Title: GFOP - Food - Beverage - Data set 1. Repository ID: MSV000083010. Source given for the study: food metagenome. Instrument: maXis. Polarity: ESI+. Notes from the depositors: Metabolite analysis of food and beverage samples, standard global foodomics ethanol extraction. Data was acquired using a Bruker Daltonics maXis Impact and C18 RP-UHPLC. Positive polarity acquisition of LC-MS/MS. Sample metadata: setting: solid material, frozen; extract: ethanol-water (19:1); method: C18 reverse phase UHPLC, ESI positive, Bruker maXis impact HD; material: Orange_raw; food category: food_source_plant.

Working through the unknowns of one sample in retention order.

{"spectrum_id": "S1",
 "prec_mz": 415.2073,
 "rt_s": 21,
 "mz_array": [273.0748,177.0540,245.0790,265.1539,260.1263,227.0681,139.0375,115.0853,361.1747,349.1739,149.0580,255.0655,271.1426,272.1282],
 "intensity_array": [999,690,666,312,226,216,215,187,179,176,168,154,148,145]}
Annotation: Neutral losses: 3 H2O to 361.1747. Small ions: 115.0853 C5H11N2O+. Tentative formulas, best first: C20H27N6O4+ 0.33. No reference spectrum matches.

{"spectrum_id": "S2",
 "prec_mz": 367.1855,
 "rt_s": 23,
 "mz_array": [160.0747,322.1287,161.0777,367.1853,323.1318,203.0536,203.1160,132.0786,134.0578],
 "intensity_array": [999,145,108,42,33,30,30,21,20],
 "assignment": ["C10H10NO+","C16H20NO6+ (C2H7N lost)","","C18H27N2O6+ precursor","","","","",""]}
Annotation: [M+H]+ of C18H26N2O6; a weak lead is CN(C)CCc1c[nH]c2ccc(OC3OC(CO)C(O)C(O)C3O)cc12 or something close to it.
Chance of each structure for C18H26N2O6 [M+H]+: CN(C)CCc1c[nH]c2ccc(OC3OC(CO)C(O)C(O)C3O)cc12, p=0.54; CN(C)CCc1c[nH]c2cc(OC3OC(CO)C(O)C(O)C3O)ccc12, p=0.18; none of these, p=0.28

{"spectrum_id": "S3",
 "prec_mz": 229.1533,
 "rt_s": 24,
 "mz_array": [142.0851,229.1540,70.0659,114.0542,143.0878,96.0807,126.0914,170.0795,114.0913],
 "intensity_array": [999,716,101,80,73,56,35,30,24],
 "assignment": ["C7H12NO2+ (C4H9NO lost)","C11H21N2O3+ precursor","C4H8N+","C5H8NO2+","","C6H10N+","","",""]}
Annotation: [M]+ of C11H21N2O3; best candidate, uncertain: Tmap, CC(C(=O)N1CCCC1C(=O)[O-])[N+](C)(C)C.
Chance of each structure: Tmap, CC(C(=O)N1CCCC1C(=O)[O-])[N+](C)(C)C as [M]+, p=0.69; C[N+](C)(C)CCC(=O)N1CCCC1C(=O)O as [M]+ (in silico), p=0.03; none of these, p=0.28

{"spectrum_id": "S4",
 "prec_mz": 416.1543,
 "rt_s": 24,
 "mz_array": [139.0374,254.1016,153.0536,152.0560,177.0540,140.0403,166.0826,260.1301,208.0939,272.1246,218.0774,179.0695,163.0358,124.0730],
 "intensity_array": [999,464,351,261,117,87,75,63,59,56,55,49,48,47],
 "assignment": ["C7H7O3+","C12H16NO5+","C8H9O3+","","C10H9O3+","","","","C11H14NO3+","C16H18NO3+","","C10H11O3+","",""]}
Annotation: Best ion formula, uncertain: C18H26NO10+.

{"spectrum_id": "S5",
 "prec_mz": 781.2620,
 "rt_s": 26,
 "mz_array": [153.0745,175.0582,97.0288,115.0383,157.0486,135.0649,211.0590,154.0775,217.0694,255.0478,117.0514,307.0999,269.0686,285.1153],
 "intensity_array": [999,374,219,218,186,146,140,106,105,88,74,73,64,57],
 "assignment": ["C5H13O5+","C7H11O5+","C5H5O2+","C5H7O3+","C7H9O4+","C5H11O4+","C10H11O5+","","C9H13O6+","C11H11O7+","","C12H19O9+","","C10H21O9+"]}
Annotation: Best ion formula, uncertain: C29H49O24+.

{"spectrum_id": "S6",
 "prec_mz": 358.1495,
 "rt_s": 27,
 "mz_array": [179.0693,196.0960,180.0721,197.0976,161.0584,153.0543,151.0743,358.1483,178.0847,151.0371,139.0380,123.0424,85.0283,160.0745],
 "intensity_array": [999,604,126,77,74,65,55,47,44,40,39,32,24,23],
 "assignment": ["C10H11O3+","C10H14NO3+","","","C10H9O2+","C8H9O3+","C9H11O2+","C16H24NO8+ precursor","C10H12NO2+","C8H7O3+","","","",""]}
Annotation: Best ion formula, uncertain: C16H24NO8+.

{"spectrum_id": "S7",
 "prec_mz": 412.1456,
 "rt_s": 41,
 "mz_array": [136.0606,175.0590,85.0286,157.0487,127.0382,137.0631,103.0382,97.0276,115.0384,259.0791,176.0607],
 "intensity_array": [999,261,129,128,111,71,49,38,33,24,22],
 "assignment": ["","","C4H5O2+","","C6H7O3+","","C4H7O3+","","","",""]}
Annotation: Best ion formula, uncertain: C16H22N5O8+.

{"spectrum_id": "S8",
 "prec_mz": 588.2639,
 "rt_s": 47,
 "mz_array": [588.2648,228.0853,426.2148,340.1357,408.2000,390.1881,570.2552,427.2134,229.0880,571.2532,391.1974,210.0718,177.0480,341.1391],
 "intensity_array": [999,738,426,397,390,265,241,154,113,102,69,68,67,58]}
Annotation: Neutral losses: H2O to 570.2552, C6H12O6 to 408.2000. Formula: undetermined. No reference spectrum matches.

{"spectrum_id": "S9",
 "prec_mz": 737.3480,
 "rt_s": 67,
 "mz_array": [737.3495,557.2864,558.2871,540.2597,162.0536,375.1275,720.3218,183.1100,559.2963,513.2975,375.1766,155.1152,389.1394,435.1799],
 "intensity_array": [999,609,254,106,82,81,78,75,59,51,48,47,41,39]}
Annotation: Neutral losses: NH3 to 720.3218, C6H12O6 to 557.2864. Tentative formulas, best first: C36H53N2O14+ 0.26; C42H49N4O8+ 0.10. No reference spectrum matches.

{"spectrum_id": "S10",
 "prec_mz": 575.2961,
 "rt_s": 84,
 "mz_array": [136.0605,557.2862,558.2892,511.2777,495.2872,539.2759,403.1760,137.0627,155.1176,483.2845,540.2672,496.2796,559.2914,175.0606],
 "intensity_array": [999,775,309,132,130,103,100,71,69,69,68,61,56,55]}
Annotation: Neutral losses: H2O to 557.2862, 2 H2O to 539.2759, CH2O2 + H2O to 511.2777. Small ions: 155.1176 C8H15N2O+. Tentative formulas, best first: C31H39N6O5+ 0.09. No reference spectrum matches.

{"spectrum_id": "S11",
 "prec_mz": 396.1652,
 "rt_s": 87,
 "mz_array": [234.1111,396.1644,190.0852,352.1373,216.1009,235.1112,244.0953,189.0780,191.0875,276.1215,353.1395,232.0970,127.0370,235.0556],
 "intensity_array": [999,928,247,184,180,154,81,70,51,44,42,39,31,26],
 "assignment": ["C13H16NO3+","C19H26NO8+ precursor","C11H12NO2+","C17H22NO7+ (C2H4O lost)","C13H14NO2+","C17H15O+","C14H14NO3+","","","C15H18NO4+","","","",""]}
Annotation: Likely formula C19H25NO8 ([M+H]+, ion C19H26NO8+).

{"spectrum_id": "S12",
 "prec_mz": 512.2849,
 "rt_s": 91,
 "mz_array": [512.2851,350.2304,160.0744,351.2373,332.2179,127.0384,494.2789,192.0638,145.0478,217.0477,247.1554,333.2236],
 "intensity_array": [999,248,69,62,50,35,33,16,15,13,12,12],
 "assignment": ["C26H42NO9+ precursor","C20H32NO4+","C10H10NO+","C17H35O7+","C20H30NO3+","C6H7O3+","","C10H10NO3+","C6H9O4+","C12H9O4+","",""]}
Annotation: Best ion formula, uncertain: C26H42NO9+. This scan alone may not settle the call.

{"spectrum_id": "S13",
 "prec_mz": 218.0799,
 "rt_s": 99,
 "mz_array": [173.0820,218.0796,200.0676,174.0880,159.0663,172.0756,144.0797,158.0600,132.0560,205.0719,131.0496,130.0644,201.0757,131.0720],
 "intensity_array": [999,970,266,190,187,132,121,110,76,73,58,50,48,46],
 "assignment": ["","C12H12NO3+ precursor","C12H10NO2+ (H2O lost)","","","C11H10NO+ (CH2O2 lost)","C10H10N+ (C2H2O3 lost)","C10H8NO+ (C2H4O2 lost)","","","C9H7O+ (C3H5NO2 lost)","C9H8N+ (C3H4O3 lost)","",""]}
Annotation: [M+H]+ of C12H11NO3; best candidate, uncertain: 2-(1-methyl-4-oxoquinolin-2-yl)acetic acid, Cn1c(CC(=O)O)cc(=O)c2ccccc21. Class: Quinolines and derivatives.
Chance of each structure for C12H11NO3 [M+H]+: 2-(1-methyl-4-oxoquinolin-2-yl)acetic acid, Cn1c(CC(=O)O)cc(=O)c2ccccc21, p=0.56; 2-(1-methyl-2-oxoquinolin-4-yl)acetic acid, Cn1c(=O)cc(CC(=O)O)c2ccccc21, p=0.06; none of these, p=0.38

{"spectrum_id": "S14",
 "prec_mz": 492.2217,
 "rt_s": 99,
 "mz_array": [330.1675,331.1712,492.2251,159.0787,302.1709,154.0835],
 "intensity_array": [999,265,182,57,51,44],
 "assignment": ["C19H24NO4+","","C25H34NO9+ precursor","C11H11O+","",""]}
Annotation: Best ion formula, uncertain: C25H34NO9+.

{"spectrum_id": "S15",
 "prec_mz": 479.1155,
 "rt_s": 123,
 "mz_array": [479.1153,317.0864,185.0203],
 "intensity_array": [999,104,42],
 "assignment": ["C20H24NaO12+ precursor","C13H17O9+","C9H6NaO3+"]}
Annotation: Likely apiosylskimmin, O=c1ccc2ccc(OC3OC(COC4OCC(O)(CO)C4O)C(O)C(O)C3O)cc2o1 or a close isomer (C20H24O12, [M+Na]+). Class: Coumarins and derivatives. This scan alone may not settle the call.
Chance of each structure for C20H24O12 [M+Na]+: apiosylskimmin, O=c1ccc2ccc(OC3OC(COC4OCC(O)(CO)C4O)C(O)C(O)C3O)cc2o1, p=0.43; O=c1ccc2ccc(OC3OC(CO)C(O)C(O)C3OC3OCC(O)(CO)C3O)cc2o1, p=0.16; O=c1ccc2ccc(OC3OC(COC4OCC(O)C(O)C4O)C(O)C(O)C3O)cc2o1, p=0.06; none of these, p=0.35

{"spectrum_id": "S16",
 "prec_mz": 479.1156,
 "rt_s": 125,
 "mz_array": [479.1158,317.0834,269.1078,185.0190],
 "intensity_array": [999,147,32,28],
 "assignment": ["C20H24NaO12+ precursor","","","C9H6NaO3+"]}
Annotation: Likely apiosylskimmin, O=c1ccc2ccc(OC3OC(COC4OCC(O)(CO)C4O)C(O)C(O)C3O)cc2o1 or a close isomer (C20H24O12, [M+Na]+). This scan alone may not settle the call.
Chance of each structure for C20H24O12 [M+Na]+: apiosylskimmin, O=c1ccc2ccc(OC3OC(COC4OCC(O)(CO)C4O)C(O)C(O)C3O)cc2o1, p=0.43; O=c1ccc2ccc(OC3OC(CO)C(O)C(O)C3OC3OCC(O)(CO)C3O)cc2o1, p=0.16; O=c1ccc2ccc(OC3OC(COC4OCC(O)C(O)C4O)C(O)C(O)C3O)cc2o1, p=0.06; none of these, p=0.35

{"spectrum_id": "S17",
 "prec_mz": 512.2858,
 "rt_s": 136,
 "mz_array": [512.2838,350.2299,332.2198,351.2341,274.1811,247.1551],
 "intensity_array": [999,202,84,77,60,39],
 "assignment": ["C26H42NO9+ precursor","C20H32NO4+","C20H30NO3+","","",""]}
Annotation: Likely formula C26H41NO9 ([M+H]+, ion C26H42NO9+).

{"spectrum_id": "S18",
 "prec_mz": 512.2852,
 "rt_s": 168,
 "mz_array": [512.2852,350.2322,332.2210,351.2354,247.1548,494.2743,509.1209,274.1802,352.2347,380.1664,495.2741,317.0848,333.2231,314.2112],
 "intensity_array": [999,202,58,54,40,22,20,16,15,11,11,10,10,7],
 "assignment": ["C26H42NO9+ precursor","C20H32NO4+","C20H30NO3+","","","C26H40NO8+ (H2O lost)","","C17H24NO2+","","C19H26NO7+","","C13H17O9+","",""]}
Annotation: Likely formula C26H41NO9 ([M+H]+, ion C26H42NO9+).

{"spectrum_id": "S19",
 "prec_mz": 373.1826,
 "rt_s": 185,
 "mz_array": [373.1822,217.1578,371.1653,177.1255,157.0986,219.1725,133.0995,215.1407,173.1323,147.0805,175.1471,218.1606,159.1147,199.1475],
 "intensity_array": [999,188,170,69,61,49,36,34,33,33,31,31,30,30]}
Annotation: Tentative formulas, best first: C18H29O8+ 0.77; C16H30NaO8+ 0.19. Top candidate: [M+H]+ of C18H28O8. If C18H29O8+: peaks explained: 219.1725 C15H23O+, 217.1578 C15H21O+, 215.1407 C15H19O+, 199.1475 C15H19+, 177.1255 C12H17O+, 175.1471 C13H19+, 173.1323 C13H17+, 159.1147 C12H15+, 147.0805 C10H11O+, 133.0995 C10H13+. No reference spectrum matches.

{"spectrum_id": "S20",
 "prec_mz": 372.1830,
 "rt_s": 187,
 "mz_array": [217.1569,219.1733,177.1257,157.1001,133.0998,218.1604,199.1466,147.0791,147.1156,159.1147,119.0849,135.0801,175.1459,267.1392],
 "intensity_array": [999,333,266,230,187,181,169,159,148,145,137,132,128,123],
 "assignment": ["C15H21O+","C15H23O+","C12H17O+","C12H13+","C10H13+","","C15H19+","C10H11O+","C11H15+","C12H15+","C9H11+","C9H11O+","C13H19+","C15H23O2S+"]}
Annotation: Best ion formula, uncertain: C18H30NO5S+.

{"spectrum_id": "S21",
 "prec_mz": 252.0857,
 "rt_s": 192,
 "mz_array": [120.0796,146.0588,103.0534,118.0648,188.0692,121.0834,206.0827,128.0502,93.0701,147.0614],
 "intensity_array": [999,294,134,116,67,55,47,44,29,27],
 "assignment": ["C8H10N+","C9H8NO+","C8H7+","C8H8N+","C11H10NO2+ (CH2O2 + H2O lost)","","","","",""]}
Annotation: [M+H]+ of C12H13NO5; best candidate, uncertain: n-carboxyacetyl-d-phenylalanine, O=C(O)CC(=O)NC(Cc1ccccc1)C(=O)O.
Chance of each structure for C12H13NO5 [M+H]+: n-carboxyacetyl-d-phenylalanine, O=C(O)CC(=O)NC(Cc1ccccc1)C(=O)O, p=0.52; none of these, p=0.48

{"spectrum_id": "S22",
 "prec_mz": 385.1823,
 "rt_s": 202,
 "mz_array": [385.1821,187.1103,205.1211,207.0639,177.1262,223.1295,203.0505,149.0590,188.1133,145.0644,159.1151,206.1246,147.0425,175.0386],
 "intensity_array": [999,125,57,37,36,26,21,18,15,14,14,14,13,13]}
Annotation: Neutral losses: C6H10O5 to 223.1295, C6H12O6 to 205.1211. Formula: undetermined. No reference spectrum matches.

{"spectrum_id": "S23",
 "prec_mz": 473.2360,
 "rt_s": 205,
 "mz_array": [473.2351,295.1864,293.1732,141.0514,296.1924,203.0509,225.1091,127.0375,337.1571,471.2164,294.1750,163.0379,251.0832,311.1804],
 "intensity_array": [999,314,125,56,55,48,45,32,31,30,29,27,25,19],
 "assignment": ["C21H38NaO10+ precursor","","","C5H10NaO3+","","C6H12NaO6+","","C6H7O3+","C16H26NaO6+","","","C9H7O3+","","C15H28NaO5+"]}
Annotation: Best ion formula, uncertain: C21H38NaO10+. This ion alone may not settle the call.

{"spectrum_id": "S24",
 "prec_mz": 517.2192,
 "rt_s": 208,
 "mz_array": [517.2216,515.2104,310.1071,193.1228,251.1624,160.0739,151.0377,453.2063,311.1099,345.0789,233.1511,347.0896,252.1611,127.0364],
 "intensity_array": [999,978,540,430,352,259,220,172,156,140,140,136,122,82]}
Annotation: Best ion formula, uncertain: C22H38NaO12+. This scan alone may not settle the call.

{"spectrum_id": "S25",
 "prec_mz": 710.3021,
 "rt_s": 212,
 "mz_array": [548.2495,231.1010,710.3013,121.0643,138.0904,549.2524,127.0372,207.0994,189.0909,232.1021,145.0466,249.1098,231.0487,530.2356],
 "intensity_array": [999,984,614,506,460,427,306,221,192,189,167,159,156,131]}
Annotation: Neutral losses: C6H10O5 to 548.2495, C6H12O6 to 530.2356. Formula: undetermined. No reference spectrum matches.

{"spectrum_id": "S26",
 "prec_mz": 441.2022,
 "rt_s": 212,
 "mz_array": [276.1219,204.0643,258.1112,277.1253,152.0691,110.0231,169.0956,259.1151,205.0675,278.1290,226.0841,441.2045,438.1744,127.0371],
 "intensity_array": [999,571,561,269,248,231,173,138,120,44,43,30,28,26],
 "assignment": ["C15H18NO4+","C11H10NO3+","C15H16NO3+","","C8H10NO2+","C5H4NO2+","C8H13N2O2+","","","","C14H12NO2+","","",""]}
Annotation: Best ion formula, uncertain: C24H29N2O6+.

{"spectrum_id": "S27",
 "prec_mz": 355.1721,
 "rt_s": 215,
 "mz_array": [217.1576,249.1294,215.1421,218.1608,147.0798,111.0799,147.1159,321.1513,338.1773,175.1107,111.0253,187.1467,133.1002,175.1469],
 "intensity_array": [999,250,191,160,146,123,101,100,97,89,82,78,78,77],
 "assignment": ["C15H21O+","C11H21O6+","C15H19O+","","C10H11O+","C7H11O+","C11H15+","","","C12H15O+","","C14H19+","C10H13+","C13H19+"]}
Annotation: Likely formula C16H28O7 ([M+Na]+, ion C16H28NaO7+). This scan alone may not settle the call.

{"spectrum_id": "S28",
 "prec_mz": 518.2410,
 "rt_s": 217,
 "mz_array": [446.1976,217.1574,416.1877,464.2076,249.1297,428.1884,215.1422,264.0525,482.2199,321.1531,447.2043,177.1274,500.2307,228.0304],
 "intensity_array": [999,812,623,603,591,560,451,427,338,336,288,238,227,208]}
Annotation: Neutral losses: H2O to 500.2307, 2 H2O to 482.2199, 3 H2O to 464.2076. Tentative formulas, best first: C24H42NO7P2+ 0.45; C24H40NO9S+ 0.20. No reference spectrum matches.

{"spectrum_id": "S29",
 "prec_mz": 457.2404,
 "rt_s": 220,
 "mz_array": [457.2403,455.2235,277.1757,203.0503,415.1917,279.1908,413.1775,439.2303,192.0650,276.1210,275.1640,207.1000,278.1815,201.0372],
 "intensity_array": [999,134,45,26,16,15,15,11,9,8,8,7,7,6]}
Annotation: Likely formula C21H38O9 ([M+Na]+, ion C21H38NaO9+).
